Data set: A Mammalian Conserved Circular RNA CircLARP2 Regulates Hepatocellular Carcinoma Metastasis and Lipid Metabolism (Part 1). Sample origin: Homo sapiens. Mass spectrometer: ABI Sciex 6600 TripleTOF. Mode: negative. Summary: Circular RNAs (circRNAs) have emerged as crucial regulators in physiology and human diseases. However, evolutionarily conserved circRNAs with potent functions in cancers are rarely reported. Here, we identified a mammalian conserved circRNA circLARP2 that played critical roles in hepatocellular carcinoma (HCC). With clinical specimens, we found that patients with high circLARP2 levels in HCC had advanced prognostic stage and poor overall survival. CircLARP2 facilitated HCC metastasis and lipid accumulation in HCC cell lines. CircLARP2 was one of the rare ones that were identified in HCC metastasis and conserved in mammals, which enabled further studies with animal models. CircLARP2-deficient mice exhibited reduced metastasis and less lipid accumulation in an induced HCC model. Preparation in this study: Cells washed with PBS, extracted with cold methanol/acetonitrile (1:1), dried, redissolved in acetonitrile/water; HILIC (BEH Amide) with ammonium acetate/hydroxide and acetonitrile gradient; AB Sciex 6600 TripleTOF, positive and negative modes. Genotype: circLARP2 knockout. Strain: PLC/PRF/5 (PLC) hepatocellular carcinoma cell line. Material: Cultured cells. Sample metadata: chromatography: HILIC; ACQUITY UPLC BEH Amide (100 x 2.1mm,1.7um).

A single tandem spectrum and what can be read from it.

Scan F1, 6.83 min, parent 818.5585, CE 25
[112.9852,13],[217.9169,12],[279.2343,100] "C18H31O2-",[280.2362,68],[281.2518,18],[283.2440,15] "C21H31-",[327.2338,34] "C22H31O2-",[328.2378,23],[379.0821,12] "C14H20O10P-",[758.5480,17] "C42H79O9P-•"
ID: A weak lead: PS O-36:2, C42H80NO9P, [M+HCOO]-. This scan alone may not settle the call. The spectrum may be mixed.
